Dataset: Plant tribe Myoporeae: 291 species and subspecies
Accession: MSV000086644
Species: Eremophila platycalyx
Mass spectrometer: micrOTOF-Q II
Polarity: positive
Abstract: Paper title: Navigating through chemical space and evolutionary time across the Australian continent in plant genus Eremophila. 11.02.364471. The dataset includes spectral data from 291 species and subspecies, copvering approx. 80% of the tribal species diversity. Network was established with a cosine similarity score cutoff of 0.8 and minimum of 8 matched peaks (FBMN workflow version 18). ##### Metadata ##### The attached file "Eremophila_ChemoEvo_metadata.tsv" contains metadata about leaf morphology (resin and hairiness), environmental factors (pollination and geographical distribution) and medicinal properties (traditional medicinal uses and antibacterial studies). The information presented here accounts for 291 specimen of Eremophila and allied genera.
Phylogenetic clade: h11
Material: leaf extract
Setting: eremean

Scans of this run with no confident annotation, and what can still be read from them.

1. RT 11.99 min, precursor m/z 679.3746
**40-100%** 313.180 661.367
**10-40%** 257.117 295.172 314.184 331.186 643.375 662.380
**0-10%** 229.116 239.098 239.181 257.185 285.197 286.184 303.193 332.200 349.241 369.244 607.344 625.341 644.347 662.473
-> Best ion formula, uncertain: C40H55O9+. This ion alone may not settle the call.
Peak formulas, by exact mass: 239.181 C18H23+; 257.117 C16H17O3+; 303.193 C19H27O3+; 313.180 C20H25O3+; 331.186 C20H27O4+; 607.344 C40H47O5+ loss of H8O4; 625.341 C36H49O9+ loss of C4H6; 661.367 C40H53O8+ loss of H2O

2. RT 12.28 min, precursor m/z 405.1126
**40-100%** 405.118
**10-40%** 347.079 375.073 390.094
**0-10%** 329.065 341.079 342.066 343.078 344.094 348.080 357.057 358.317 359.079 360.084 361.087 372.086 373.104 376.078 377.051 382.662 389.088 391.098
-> Tentatively 5,3'-Dihydroxy-3,6,7,4',5'-pentamethoxyflavone, COc1cc(-c2oc3cc(OC)c(OC)c(O)c3c(=O)c2OC)cc(O)c1OC or a related isomer (C20H20O9, [M+H]+).
Peak formulas, by exact mass: 329.065 C17H13O7+ loss of C3H8O2; 343.078 C18H15O7+ loss of C2H6O2; 347.079 C17H15O8+ loss of C3H6O; 357.057 C18H13O8+ loss of C2H8O; 359.079 C18H15O8+ loss of C2H6O; 361.087 C18H17O8+ loss of C2H4O; 375.073 C18H15O9+ loss of C2H6; 389.088 C19H17O9+ loss of CH4; 405.118 precursor

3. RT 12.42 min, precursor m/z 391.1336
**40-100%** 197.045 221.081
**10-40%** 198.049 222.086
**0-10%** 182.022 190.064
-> Best ion formula, uncertain: C20H23O8+.
Peak formulas, by exact mass: 197.045 C9H9O5+; 221.081 C12H13O4+

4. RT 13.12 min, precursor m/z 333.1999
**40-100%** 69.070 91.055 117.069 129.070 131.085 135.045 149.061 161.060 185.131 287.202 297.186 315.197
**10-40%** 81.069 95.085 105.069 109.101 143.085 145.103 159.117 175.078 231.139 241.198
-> Best ion formula, uncertain: C18H30NaO4+. This spectrum alone may not be enough to confirm it.
Peak formulas, by exact mass: 69.070 C5H9+; 81.069 C6H9+; 91.055 C7H7+; 95.085 C7H11+; 109.101 C8H13+; 129.070 C10H9+; 131.085 C10H11+; 135.045 C8H7O2+; 143.085 C11H11+; 145.103 C11H13+; 149.061 C9H9O2+; 159.117 C12H15+; 161.060 C10H9O2+; 231.139 C15H19O2+; 241.198 C18H25+ loss of H5NaO4

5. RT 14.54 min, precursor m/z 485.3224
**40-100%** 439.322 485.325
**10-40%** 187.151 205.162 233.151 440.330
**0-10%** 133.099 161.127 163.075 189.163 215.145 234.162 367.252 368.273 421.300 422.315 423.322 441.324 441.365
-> Best ion formula, uncertain: C30H45O5+.
Peak formulas, by exact mass: 133.099 C10H13+; 163.075 C10H11O2+; 189.163 C14H21+; 233.151 C15H21O2+; 423.322 C29H43O2+ loss of CH2O3; 439.322 C29H43O3+ loss of CH2O2; 485.325 precursor

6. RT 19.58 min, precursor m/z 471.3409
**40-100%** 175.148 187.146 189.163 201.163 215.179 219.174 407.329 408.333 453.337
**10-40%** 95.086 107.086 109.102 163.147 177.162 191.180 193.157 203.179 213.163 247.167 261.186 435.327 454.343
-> Likely formula C30H46O4 ([M+H]+, ion C30H47O4+). Likely class: Prenol lipids.
Candidates, with the chance of each: 8% CC1(C)CCC2(C(=O)O)CCC3(C)C(=CCC4C5(C)CCC(=O)C(C)(CO)C5CCC43C)C2C1 as [M+H]+; 7% C=C(C)C1CCC2(C(=O)O)CCC3(C)C(CCC4C5(C)CCC(=O)C(C)(C)C5C(O)CC43C)C12 as [M+H]+; 3% Asiatic Acid, CC1CCC2(C(=O)O)CCC3(C)C(=CCC4C5(C)CC(O)C(O)C(C)(CO)C5CCC43C)C2C1C as [M+H-H2O]+; 82% none of these
Peak formulas, by exact mass: 95.086 C7H11+; 107.086 C8H11+; 109.102 C8H13+; 163.147 C12H19+; 175.148 C13H19+; 177.162 C13H21+; 187.146 C14H19+; 189.163 C14H21+; 191.180 C14H23+; 193.157 C13H21O+; 201.163 C15H21+; 203.179 C15H23+; 213.163 C16H21+; 215.179 C16H23+; 219.174 C15H23O+; 247.167 C16H23O2+; 261.186 C17H25O2+; 407.329 C29H43O+ loss of CH2O2 + H2O; 435.327 C30H43O2+ loss of 2 H2O; 453.337 C30H45O3+ loss of H2O

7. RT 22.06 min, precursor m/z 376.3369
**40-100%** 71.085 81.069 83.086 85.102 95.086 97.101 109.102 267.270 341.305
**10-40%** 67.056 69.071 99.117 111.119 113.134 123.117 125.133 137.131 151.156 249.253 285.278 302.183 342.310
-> A weak lead: MG 18:0, C21H42O4, [M+NH4]+.
Peak formulas, by exact mass: 67.056 C5H7+; 69.071 C5H9+; 71.085 C5H11+; 81.069 C6H9+; 83.086 C6H11+; 85.102 C6H13+; 95.086 C7H11+; 97.101 C7H13+; 99.117 C7H15+; 109.102 C8H13+; 113.134 C8H17+; 123.117 C9H15+; 125.133 C9H17+; 137.131 C10H17+; 267.270 C18H35O+; 285.278 C18H37O2+ loss of C3H9NO2; 341.305 C21H41O3+ loss of H2O + NH3

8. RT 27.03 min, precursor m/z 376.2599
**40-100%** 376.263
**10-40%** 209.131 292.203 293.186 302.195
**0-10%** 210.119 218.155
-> Best ion formula, uncertain: C21H34N3O3+. This scan alone may not settle the call.
